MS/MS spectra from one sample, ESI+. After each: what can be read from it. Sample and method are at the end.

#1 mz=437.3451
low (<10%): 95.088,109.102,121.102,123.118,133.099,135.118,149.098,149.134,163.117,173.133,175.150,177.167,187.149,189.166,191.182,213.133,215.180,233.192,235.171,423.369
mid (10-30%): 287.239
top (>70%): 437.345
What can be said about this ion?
Composition C30H45O2+; not identified further. Likely class: Prenol lipids. A better scan would help confirm this. Estimated probability 0.96. tR 8.9 min.
Peak assignments: 109.102 = C8H13+ | 121.102 = C9H13+ | 123.118 = C9H15+ | 135.118 = C10H15+ | 149.098 = C10H13O+ | 149.134 = C11H17+ | 173.133 = C13H17+ | 175.150 = C13H19+ | 187.149 = C14H19+ | 189.166 = C14H21+ | 215.180 = C16H23+ | 233.192 = C16H25O+ | 235.171 = C15H23O2+ | 287.239 = C20H31O+ | 437.345 = C30H45O2+ (precursor)
Structure candidates for C30H44O2 [M+H]+, most likely first: CC1CCC2(C)CCC3(C)C(=CC(=O)C4C5(C)C=CC(=O)C(C)(C)C5CCC43C)C2C1C (in silico) (5%) | CC1(C)CCC2(C)CCC3(C)C(=CC(=O)C4C5(C)C=CC(=O)C(C)(C)C5CCC43C)C2C1 (in silico) (5%) | something else (90%)

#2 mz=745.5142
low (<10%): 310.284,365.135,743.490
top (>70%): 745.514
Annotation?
Tentative composition C38H74NaO12+. This ion alone may not settle the call. tR 8.5 min.

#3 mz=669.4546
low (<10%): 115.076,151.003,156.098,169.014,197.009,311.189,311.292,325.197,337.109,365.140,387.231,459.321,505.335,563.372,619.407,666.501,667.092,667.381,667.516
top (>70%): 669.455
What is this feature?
Tentative composition C35H67NaO8P+. This ion alone may not settle the call. tR 8.9 min.

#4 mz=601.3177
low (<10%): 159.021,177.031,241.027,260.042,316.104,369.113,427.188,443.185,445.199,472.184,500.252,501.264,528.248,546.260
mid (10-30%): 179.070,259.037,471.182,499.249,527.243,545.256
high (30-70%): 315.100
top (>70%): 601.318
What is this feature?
Likely formula C28H51O10P ([M+Na]+, ion C28H51NaO10P+). A better scan would help confirm this. Estimated probability 0.75. tR 8.3 min.
Peak assignments: 427.188 = C19H33NaO7P+ | 471.182 = C20H33NaO9P+ | 527.243 = C24H41NaO9P+ (loss of C4H10O) | 545.256 = C24H43NaO10P+ (loss of C4H8) | 601.318 = C28H51NaO10P+ (precursor)

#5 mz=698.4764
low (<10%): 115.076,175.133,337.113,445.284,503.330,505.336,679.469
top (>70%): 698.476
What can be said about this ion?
Tentative composition C38H69NO8P+. A better scan would help confirm this. Estimated probability 0.71. tR 9.2 min.
Peak assignments: 115.076 = C6H11O2+ | 175.133 = C9H19O3+ | 698.476 = C38H69NO8P+ (precursor)

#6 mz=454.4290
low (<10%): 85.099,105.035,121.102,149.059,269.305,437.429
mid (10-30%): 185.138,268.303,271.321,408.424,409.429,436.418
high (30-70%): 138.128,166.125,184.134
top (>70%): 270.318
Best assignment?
Tentatively 10-(octadecylamino)-10-oxodecanoic acid, CCCCCCCCCCCCCCCCCCNC(=O)CCCCCCCCC(=O)O or a related isomer (C28H55NO3, [M+H]+). Likely class: Fatty Acyls. A better scan would help confirm this. Estimated probability 0.61. tR 9.2 min.
Peak assignments: 105.035 = C7H5O+ | 121.102 = C9H13+ | 138.128 = C9H16N+ | 166.125 = C10H16NO+ | 184.134 = C10H18NO2+ | 268.303 = C18H38N+ | 270.318 = C18H40N+ | 408.424 = C27H54NO+ (loss of CH2O2) | 436.418 = C28H54NO2+ (loss of H2O)
Structure candidates for C28H55NO3 [M+H]+, most likely first: 10-(octadecylamino)-10-oxodecanoic acid, CCCCCCCCCCCCCCCCCCNC(=O)CCCCCCCCC(=O)O (61%) | something else (39%)

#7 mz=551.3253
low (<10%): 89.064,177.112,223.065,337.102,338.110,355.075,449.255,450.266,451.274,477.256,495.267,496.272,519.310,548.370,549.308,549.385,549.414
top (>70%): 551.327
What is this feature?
Likely formula C33H43FN2O4 ([M+H]+, ion C33H44FN2O4+). A better scan would help confirm this. Estimated probability 0.70. tR 8.5 min.
Peak assignments: 337.102 = C19H14FN2O3+ | 449.255 = C31H33N2O+ | 450.266 = C28H36NO4+ | 477.256 = C29H34FN2O3+ (loss of C4H10O) | 495.267 = C29H36FN2O4+ (loss of C4H8) | 551.327 = C33H44FN2O4+ (precursor)
Structure candidates for C33H43FN2O4 [M+H]+, most likely first: Cc1nc2c(cc(C3CCC(C)(C)CC3)n2C)c(-c2cc(F)c3c(c2C)CCCO3)c1C(OC(C)(C)C)C(=O)O (27%) | something else (73%)

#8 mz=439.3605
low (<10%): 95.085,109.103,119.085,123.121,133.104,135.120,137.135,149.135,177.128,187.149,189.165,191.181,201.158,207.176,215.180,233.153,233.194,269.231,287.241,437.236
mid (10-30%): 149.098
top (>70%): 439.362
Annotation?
Tentative composition C30H47O2+. Estimated probability 0.80. tR 9.1 min.
Peak assignments: 95.085 = C7H11+ | 119.085 = C9H11+ | 149.098 = C10H13O+ | 177.128 = C12H17O+ | 187.149 = C14H19+ | 189.165 = C14H21+ | 191.181 = C14H23+ | 207.176 = C14H23O+ | 215.180 = C16H23+ | 233.153 = C15H21O2+ | 287.241 = C20H31O+ | 439.362 = C30H47O2+ (precursor)

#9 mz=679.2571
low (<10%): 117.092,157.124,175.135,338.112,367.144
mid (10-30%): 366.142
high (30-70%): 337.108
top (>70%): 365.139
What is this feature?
Tentative formulas, best first: C28H43N2O17+ (95% of fragment height). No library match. tR 9.0 min.

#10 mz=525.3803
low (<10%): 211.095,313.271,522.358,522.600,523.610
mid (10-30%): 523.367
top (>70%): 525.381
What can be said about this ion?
Tentative composition C28H54NaO7+. A better scan would help confirm this. tR 8.6 min.

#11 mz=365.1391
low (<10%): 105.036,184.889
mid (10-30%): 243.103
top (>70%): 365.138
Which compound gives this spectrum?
Tentative composition C20H22NaO5+. A better scan would help confirm this. Estimated probability 0.86. tR 9.3 min.
Peak assignments: 243.103 = C15H15O3+ | 365.138 = C20H22NaO5+ (precursor)
Structure candidates for C20H22O5 [M+Na]+, most likely first: 2-(2-benzoyloxypropoxy)propyl benzoate, CC(COC(=O)c1ccccc1)OCC(C)OC(=O)c1ccccc1 (22%) | 3-(3-benzoyloxypropoxy)propyl benzoate, O=C(OCCCOCCCOC(=O)c1ccccc1)c1ccccc1 (12%) | [2,2-bis(hydroxymethyl)-5-oxo-5-phenylpentyl] benzoate, O=C(CCC(CO)(CO)COC(=O)c1ccccc1)c1ccccc1 (8%) | something else (58%)

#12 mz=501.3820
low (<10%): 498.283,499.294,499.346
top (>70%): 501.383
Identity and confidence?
Tentative composition C26H54NaO7+. This ion alone may not settle the call. tR 8.2 min.

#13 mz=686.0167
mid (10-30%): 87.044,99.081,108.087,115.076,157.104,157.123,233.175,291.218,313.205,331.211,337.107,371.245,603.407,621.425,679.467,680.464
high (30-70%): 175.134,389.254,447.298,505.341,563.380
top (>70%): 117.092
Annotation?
By mass alone: 87.044 C4H7O2+. Formula: undetermined. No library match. tR 9.0 min.

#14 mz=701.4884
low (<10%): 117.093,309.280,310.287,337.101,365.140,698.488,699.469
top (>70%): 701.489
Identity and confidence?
Tentative composition C36H70NaO11+. A better scan would help confirm this. tR 8.5 min.

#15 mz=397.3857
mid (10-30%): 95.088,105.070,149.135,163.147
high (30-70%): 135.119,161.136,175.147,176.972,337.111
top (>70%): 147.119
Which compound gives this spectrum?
Tentative composition C29H49+. A better scan would help confirm this. Estimated probability 0.84. tR 9.2 min.
Peak assignments: 105.070 = C8H9+ | 135.119 = C10H15+ | 147.119 = C11H15+ | 163.147 = C12H19+ | 175.147 = C13H19+

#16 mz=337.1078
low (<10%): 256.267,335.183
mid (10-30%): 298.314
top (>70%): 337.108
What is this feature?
Tentative composition C18H18NaO5+. A better scan would help confirm this. tR 9.1 min.

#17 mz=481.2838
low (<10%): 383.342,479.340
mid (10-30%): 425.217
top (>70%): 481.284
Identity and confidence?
Tentative composition C32H37N2O2+. A better scan would help confirm this. tR 8.3 min.

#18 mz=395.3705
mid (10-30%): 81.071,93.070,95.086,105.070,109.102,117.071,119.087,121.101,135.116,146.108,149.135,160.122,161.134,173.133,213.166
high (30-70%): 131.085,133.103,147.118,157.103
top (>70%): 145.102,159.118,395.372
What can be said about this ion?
Likely formula C29H50O2 ([M+H-2H2O]+, ion C29H47+). Likely class: Steroids and steroid derivatives. Estimated probability 0.90. tR 9.3 min.
Peak assignments: 81.071 = C6H9+ | 93.070 = C7H9+ | 95.086 = C7H11+ | 105.070 = C8H9+ | 109.102 = C8H13+ | 117.071 = C9H9+ | 119.087 = C9H11+ | 121.101 = C9H13+ | 131.085 = C10H11+ | 133.103 = C10H13+ | 135.116 = C10H15+ | 145.102 = C11H13+ | 147.118 = C11H15+ | 157.103 = C12H13+ | 159.118 = C12H15+ | 161.134 = C12H17+ | 173.133 = C13H17+ | 213.166 = C16H21+ | 395.372 = C29H47+ (precursor)

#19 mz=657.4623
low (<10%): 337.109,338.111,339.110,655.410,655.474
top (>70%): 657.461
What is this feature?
Composition C34H66NaO10+; not identified further. This ion alone may not settle the call. tR 8.5 min.

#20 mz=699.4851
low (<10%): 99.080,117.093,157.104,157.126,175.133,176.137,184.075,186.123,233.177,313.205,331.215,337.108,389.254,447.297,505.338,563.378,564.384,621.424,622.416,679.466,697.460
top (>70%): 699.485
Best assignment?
By mass alone: 117.093 C6H13O2+. Formula: undetermined. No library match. tR 9.0 min.

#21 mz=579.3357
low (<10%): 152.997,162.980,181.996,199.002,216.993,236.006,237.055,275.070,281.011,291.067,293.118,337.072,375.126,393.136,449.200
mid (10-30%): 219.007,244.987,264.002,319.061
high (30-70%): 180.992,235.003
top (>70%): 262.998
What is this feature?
Tentative composition C28H52O10P+. A better scan would help confirm this. tR 8.3 min.

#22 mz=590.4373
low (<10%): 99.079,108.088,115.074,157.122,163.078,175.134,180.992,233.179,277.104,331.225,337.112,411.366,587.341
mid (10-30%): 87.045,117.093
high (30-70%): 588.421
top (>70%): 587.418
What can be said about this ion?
By mass alone: 117.093 C6H13O2+, 87.045 C4H7O2+. Formula: undetermined. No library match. tR 8.4 min.

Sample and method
Sample origin: Homo sapiens
Mass spectrometer: maXis
Preparation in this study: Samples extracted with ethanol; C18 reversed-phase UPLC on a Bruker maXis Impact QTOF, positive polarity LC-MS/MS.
Method: C18 RP-UPLC maXis Impact positive mode
Material: oral cavity swab
Clinical group: healthy late preterm infant
Accession: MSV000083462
